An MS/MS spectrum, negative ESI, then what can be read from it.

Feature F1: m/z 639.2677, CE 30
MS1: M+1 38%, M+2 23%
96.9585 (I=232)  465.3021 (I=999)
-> Candidate ion formulas, none certain: C28H47O14S- (score 0.68, explains 80%). The first would be C28H48O14S as [M-H]-. tR 2.8 min.

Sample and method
Organism: Homo sapiens
Acquired on: Thermo Q Exactive Plus Orbitrap
Study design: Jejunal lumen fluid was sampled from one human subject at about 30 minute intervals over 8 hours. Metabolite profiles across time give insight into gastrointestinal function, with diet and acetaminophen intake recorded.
Material: jejunum lumen supernatant
Time: time point 11
Method: CSH, negative mode
This injection: factor: Time point 11
Data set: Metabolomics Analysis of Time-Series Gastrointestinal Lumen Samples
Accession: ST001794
